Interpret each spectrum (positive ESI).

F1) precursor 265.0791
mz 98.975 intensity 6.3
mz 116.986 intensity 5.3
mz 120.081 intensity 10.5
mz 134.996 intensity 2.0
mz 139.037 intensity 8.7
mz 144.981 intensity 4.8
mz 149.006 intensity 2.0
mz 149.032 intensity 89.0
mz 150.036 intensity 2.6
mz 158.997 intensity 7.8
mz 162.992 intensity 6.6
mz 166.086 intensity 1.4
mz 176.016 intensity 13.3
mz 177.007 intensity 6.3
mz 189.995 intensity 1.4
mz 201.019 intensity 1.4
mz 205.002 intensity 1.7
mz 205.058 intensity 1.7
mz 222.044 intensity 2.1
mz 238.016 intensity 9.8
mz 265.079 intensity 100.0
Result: Likely Thymidine, Cc1cn(C2CC(O)C(CO)O2)c(=O)[nH]c1=O (C10H14N2O5, [M+Na]+). Likely class: Pyrimidine nucleosides. This scan alone may not settle the call. Elutes at 0.5 min.
Structure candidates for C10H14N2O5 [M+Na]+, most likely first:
- Thymidine, Cc1cn(C2CC(O)C(CO)O2)c(=O)[nH]c1=O: 0.76
- other: 0.24
Assigned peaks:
- m/z 120.081 C8H10N+
- m/z 139.037 C5H8NaO3+
- m/z 149.032 C5H6N2NaO2+
- m/z 265.079 C10H14N2NaO5+ precursor

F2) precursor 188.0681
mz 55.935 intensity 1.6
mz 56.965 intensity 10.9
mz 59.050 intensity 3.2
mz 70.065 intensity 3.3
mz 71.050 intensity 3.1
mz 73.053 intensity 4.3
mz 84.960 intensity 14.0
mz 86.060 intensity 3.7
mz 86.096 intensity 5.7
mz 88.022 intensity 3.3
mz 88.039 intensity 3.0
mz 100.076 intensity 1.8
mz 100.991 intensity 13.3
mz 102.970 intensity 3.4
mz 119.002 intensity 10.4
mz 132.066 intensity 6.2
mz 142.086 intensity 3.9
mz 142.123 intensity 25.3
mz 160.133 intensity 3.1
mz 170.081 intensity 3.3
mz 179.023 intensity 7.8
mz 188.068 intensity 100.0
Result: Composition C9H11NNaO2+; not identified further. Another ion of the same compound would help confirm this. Elutes at 0.5 min.

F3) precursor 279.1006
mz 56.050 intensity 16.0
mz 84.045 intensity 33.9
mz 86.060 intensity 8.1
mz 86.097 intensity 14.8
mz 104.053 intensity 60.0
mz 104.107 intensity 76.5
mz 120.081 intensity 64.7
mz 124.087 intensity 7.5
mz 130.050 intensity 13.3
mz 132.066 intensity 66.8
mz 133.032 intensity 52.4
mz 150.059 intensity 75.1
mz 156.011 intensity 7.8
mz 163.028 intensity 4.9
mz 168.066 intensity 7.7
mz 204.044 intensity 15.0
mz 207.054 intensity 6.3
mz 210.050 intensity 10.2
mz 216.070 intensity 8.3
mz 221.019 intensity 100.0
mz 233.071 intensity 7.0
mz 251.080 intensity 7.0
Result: Composition C10H19N2O5S+; not identified further. Elutes at 0.5 min.
Assigned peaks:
- m/z 56.050 C3H6N+
- m/z 84.045 C4H6NO+
- m/z 86.060 C4H8NO+
- m/z 86.097 C5H12N+
- m/z 104.053 C4H10NS+
- m/z 104.107 C5H14NO+
- m/z 120.081 C8H10N+
- m/z 130.050 C5H8NO3+
- m/z 132.066 C5H10NO3+
- m/z 133.032 C5H9O2S+
- m/z 150.059 C5H12NO2S+
- m/z 168.066 C8H10NO3+
- m/z 216.070 C9H14NO3S+ (CH5NO2 lost)

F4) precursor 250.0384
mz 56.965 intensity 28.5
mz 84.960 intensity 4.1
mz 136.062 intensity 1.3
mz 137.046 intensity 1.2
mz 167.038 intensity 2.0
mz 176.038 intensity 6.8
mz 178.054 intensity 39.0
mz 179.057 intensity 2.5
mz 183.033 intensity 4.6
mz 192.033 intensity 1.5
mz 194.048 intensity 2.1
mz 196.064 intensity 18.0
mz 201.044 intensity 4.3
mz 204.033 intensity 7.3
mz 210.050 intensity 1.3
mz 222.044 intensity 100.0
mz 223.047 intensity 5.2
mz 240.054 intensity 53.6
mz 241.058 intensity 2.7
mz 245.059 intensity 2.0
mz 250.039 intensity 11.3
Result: Probably not a sample metabolite as such: calcium adduct ion, CaC10H12NO4+. Elutes at 0.5 min.

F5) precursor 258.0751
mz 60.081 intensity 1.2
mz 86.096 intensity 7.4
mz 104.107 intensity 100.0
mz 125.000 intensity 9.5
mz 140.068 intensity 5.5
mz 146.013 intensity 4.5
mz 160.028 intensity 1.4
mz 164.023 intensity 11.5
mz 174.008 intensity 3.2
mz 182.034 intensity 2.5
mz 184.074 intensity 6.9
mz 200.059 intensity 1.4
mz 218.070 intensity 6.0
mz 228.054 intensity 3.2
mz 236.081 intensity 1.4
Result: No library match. No confident formula. Fragments with one fitting formula: 104.107 C5H14NO+, 86.096 C5H12N+. Possible markers: 104.107 (choline). Elutes at 0.5 min.

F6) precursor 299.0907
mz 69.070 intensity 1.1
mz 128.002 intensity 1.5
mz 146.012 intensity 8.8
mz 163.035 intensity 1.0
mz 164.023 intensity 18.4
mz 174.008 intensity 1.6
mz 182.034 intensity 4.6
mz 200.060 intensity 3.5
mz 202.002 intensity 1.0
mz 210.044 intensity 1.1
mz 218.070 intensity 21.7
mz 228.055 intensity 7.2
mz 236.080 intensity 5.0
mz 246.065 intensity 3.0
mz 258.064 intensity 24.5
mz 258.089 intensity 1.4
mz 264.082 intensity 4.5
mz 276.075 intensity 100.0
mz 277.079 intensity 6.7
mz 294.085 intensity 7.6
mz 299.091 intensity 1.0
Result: Likely metal adduct ion. Elutes at 0.6 min.

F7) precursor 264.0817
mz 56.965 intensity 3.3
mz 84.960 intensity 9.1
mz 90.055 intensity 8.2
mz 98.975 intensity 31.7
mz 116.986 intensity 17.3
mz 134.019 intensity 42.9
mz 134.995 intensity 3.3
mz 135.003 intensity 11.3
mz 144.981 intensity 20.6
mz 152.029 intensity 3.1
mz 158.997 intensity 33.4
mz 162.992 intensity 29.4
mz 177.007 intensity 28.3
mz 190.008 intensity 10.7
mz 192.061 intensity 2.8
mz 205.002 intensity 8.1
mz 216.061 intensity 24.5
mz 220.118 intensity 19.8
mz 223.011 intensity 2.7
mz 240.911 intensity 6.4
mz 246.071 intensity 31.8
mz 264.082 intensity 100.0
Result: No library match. No confident formula. Mass differences fit H2O to 246.071. Fragments with one fitting formula: 90.055 C3H8NO2+. Elutes at 0.6 min.

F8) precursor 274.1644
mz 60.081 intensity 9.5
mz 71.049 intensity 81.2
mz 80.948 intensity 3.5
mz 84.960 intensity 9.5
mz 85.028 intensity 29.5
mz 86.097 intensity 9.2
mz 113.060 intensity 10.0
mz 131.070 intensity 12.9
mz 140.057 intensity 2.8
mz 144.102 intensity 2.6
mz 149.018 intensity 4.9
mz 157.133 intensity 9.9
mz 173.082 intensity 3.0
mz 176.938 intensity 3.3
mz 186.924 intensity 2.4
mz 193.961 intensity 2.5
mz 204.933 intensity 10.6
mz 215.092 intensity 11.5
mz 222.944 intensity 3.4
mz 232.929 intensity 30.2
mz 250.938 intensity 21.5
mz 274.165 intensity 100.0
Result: Best ion formula, uncertain: C13H24NO5+. Elutes at 0.6 min.
Assigned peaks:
- m/z 60.081 C3H10N+
- m/z 71.049 C4H7O+
- m/z 85.028 C4H5O2+
- m/z 86.097 C5H12N+
- m/z 113.060 C6H9O2+
- m/z 131.070 C6H11O3+
- m/z 215.092 C10H15O5+ (C3H9N lost)
- m/z 274.165 C13H24NO5+ precursor
